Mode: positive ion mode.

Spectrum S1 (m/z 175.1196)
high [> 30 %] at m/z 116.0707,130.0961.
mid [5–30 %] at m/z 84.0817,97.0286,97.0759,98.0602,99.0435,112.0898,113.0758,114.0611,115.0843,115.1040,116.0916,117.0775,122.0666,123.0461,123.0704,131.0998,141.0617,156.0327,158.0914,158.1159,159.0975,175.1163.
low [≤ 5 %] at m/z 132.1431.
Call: The ion is C6H15N4O2+. A better scan would help confirm this. Retention 0.3 min.

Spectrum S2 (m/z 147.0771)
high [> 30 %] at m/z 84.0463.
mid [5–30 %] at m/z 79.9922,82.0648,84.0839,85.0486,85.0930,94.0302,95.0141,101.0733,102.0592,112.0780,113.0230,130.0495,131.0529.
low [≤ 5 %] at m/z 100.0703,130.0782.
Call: Likely formula C5H10N2O3 ([M+H]+, ion C5H11N2O3+). Much of the strong signal is not assigned to this ion. Retention 0.3 min.

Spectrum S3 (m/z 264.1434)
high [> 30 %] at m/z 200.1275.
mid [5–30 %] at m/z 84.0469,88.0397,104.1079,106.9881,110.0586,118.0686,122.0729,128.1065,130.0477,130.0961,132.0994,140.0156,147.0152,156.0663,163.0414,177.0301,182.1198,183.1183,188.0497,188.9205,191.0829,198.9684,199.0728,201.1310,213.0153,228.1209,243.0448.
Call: Best ion formula, uncertain: C11H22NO6+. Much of the strong signal is not assigned to this ion. Retention 0.8 min.

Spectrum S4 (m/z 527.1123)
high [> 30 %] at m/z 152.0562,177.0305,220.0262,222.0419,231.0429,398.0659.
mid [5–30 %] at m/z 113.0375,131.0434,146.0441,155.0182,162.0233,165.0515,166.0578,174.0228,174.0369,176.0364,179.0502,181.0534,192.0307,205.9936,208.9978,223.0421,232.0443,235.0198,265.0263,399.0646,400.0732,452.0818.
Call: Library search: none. Formula: undetermined. Precursor loses C2H5NO2 to 452.0818. Retention 0.8 min.

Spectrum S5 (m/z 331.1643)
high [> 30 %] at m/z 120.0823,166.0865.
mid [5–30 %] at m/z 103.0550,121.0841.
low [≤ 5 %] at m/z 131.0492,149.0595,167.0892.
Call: The ion is C18H23N2O4+. Retention 1.0 min.

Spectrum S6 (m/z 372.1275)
high [> 30 %] at m/z 120.0806 [C8H10N+],166.0867 [C9H12NO2+].
mid [5–30 %] at m/z 121.0840,131.0481,149.0599 [C9H9O2+].
low [≤ 5 %] at m/z 103.0549 [C8H7+].
Call: Likely formula C16H21NO9 ([M+H]+, ion C16H22NO9+). Class: Carboxylic acids and derivatives. (p = 0.89). Retention 1.1 min.
Candidates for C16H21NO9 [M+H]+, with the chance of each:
14% O=C(NC(Cc1ccccc1)C(=O)O)OC1OC(CO)C(O)C(O)C1O
86% not listed

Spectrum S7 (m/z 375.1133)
high [> 30 %] at m/z 110.0350 [C4H4N3O+],128.0443.
mid [5–30 %] at m/z 86.9517,95.0487 [C6H7O+],98.0240 [C4H4NO2+],103.0536 [C8H7+],110.0663,111.0377,116.0336 [C4H6NO3+],120.0806 [C8H10N+],121.0824,124.0781,129.0549 [C6H9O3+],137.0794,149.0450,152.0432,154.0853,166.0836,177.0499 [C5H9N2O5+ (loss of C8H10N2O4)],188.0450 [C9H6N3O2+ (loss of C4H13NO7)],197.0677 [C7H9N4O3+ (loss of C6H10O6)],206.0540,242.0726,243.0692,244.0909,284.0542.
low [≤ 5 %] at m/z 190.9675,197.0351.
Call: Tentatively Nc1c(C(=O)NC(CC(=O)O)C(=O)O)ncn1C1OC(CO)C(O)C1O (C13H18N4O9, [M+H]+). (p = 0.64). Retention 1.2 min.
Candidates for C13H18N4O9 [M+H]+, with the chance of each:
64% Nc1c(C(=O)NC(CC(=O)O)C(=O)O)ncn1C1OC(CO)C(O)C1O
36% not listed

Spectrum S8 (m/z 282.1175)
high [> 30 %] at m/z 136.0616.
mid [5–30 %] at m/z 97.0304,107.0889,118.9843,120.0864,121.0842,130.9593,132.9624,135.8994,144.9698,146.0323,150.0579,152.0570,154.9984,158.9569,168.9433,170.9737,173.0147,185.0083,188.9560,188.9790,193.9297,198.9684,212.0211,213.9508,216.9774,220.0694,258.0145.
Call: Best ion formula, uncertain: C11H16N5O4+. A better scan would help confirm this. Much of the strong signal is not assigned to this ion. Retention 1.8 min.

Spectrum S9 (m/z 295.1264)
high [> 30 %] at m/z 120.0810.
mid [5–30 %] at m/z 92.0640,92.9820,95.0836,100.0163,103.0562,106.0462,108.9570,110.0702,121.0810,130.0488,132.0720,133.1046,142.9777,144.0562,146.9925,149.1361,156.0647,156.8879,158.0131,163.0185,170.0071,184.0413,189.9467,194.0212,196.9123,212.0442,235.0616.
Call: Best ion formula, uncertain: C12H20N2NaO5+. Another ion of the same compound would help confirm this. Retention 2.0 min.

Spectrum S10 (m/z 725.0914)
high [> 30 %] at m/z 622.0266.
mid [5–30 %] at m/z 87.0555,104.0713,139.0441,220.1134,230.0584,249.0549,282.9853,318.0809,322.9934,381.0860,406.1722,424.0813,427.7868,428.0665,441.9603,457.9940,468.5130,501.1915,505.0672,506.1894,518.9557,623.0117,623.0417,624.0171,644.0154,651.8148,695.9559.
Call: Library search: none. Formula: undetermined. Fragments with one fitting formula: 104.0713 C4H10NO2+, 87.0555 C3H7N2O+. Retention 2.3 min.

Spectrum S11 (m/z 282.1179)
high [> 30 %] at m/z 150.0773 [C6H8N5+ (loss of C5H8O4)].
mid [5–30 %] at m/z 79.0593,81.0697 [C6H9+],88.9674,94.0414,103.9314,109.0530,112.0503 [C4H6N3O+ (loss of C7H10N2O3)],126.0659 [C5H8N3O+ (loss of C6H8N2O3)],131.0453 [C4H7N2O3+ (loss of C7H9N3O)],136.0751 [C8H10NO+ (loss of C3H6N4O3)],151.0835,152.0764,157.9875,162.0425,193.9259,216.9712.
low [≤ 5 %] at m/z 94.0704,103.0555,112.0819,115.9607,133.0594,134.0513,143.0133,170.9754,198.0131,219.9484,234.9883.
Call: Best ion formula, uncertain: C11H16N5O4+. A better scan would help confirm this. (p = 0.83). Retention 2.4 min.

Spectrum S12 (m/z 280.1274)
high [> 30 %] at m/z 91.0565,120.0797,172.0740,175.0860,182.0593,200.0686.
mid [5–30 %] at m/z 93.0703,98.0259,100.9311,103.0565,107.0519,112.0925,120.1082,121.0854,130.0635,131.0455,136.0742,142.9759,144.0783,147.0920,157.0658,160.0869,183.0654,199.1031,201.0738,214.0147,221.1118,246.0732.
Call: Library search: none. Formula: undetermined. Fragments with one fitting formula: 93.0703 C7H9+. Retention 2.5 min.

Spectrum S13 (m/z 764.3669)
high [> 30 %] at m/z 129.1020 [C6H13N2O+],258.1413 [C6H20N5O6+],289.1814 [C18H25O3+],401.1964,472.2405,561.2852,562.2916 [C20H44N5O13+],622.0276,746.3553 [C31H52N7O14+ (loss of H2O)],764.3644 [C31H54N7O15+ precursor].
mid [5–30 %] at m/z 168.0662 [C8H10NO3+],191.1154,195.1138 [C10H15N2O2+],259.1479 [C20H19+],301.1335 [C20H17N2O+],383.2046,418.2317,419.2299,454.2367,473.2466,623.0261,657.3040 [C25H47N5O15+•],657.3199 [C26H49N4O15+ (loss of C5H5N3)],658.2984,675.3193 [C28H47N6O13+ (loss of C3H7NO2)],695.9711,721.9545,747.3591.
Call: [M+H]+ of C31H53N7O15; a weak lead is CC(=O)NC1C(O)OC(CO)C(O)C1OC(C)C(=O)NC(C)C(=O)NC(CCC(=O)NC(CCCCN)C(=O)NC(C)C(=O)NC(C)C(=O)O)C(=O)O or something close to it. Class: Polypeptides. (p = 0.57). Retention 2.6 min.
Candidates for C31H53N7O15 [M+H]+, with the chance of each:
57% CC(=O)NC1C(O)OC(CO)C(O)C1OC(C)C(=O)NC(C)C(=O)NC(CCC(=O)NC(CCCCN)C(=O)NC(C)C(=O)NC(C)C(=O)O)C(=O)O
43% not listed

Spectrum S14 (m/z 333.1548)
high [> 30 %] at m/z 132.0803 [C9H10N+],159.0904,170.0584,188.0683 [C9H8N4O+•].
mid [5–30 %] at m/z 84.0433,86.0965 [C5H12N+],98.9830,102.0521,114.0991,115.0078,116.0743,118.0713,130.0520 [C8H6N2+•],130.0629,130.0915,142.0643 [C10H8N+ (loss of C6H13N3O4)],144.0834,146.0608 [C9H8NO+ (loss of C7H13N3O3)],147.0776,160.0936,171.0900,183.0904,185.0531,200.0987,201.0860 [C8H13N2O4+ (loss of C8H8N2)],205.0974 [C11H13N2O2+ (loss of C5H8N2O2)],230.0858,242.0140.
Call: Best ion formula, uncertain: C16H21N4O4+. Class: Carboxylic acids and derivatives. (p = 0.59). Retention 2.6 min.
Candidates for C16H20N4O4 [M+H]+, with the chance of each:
16% NC(=O)C(N)CCC(=O)NC(Cc1c[nH]c2ccccc12)C(=O)O
9% tryptophylglutamine, NC(=O)CCC(NC(=O)C(N)Cc1c[nH]c2ccccc12)C(=O)O
6% Glutaminyl-tryptophan, NC(=O)CCC(N)C(=O)NC(Cc1c[nH]c2ccccc12)C(=O)O
69% not listed

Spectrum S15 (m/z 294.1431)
high [> 30 %] at m/z 120.0810 [C8H10N+ (loss of C6H10N2O4)].
mid [5–30 %] at m/z 84.0466,103.0563,121.0849,149.0597 [C9H9O2+ (loss of C5H11N3O2)],166.0859 [C9H12NO2+ (loss of C5H8N2O2)],186.0906 [C12H12NO+ (loss of C2H8N2O3)],230.1267,231.1101,276.1341 [C14H18N3O3+ (loss of H2O)],277.1331.
low [≤ 5 %] at m/z 83.0617,129.1063,167.0916,187.0965.
Call: Likely Gln-Phe, NC(=O)CCC(N)C(=O)NC(Cc1ccccc1)C(=O)O or a close isomer (C14H19N3O4, [M+H]+). Class: Carboxylic acids and derivatives. (p = 0.73). Retention 2.6 min.
Candidates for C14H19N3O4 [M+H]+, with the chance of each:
73% Gln-Phe, NC(=O)CCC(N)C(=O)NC(Cc1ccccc1)C(=O)O
27% not listed

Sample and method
Sample origin: Solanum tuberosum
Instrument: maXis Impact
Study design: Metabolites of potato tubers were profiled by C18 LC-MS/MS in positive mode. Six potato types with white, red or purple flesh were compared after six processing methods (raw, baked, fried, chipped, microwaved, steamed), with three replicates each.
Flesh color: Red
Method: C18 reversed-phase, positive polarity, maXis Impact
Material: potato tuber
Treatment: raw (unprocessed)
Strain: Mountain Rose
Data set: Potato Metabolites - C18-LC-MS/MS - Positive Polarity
Keywords: Potato metabolites
MassIVE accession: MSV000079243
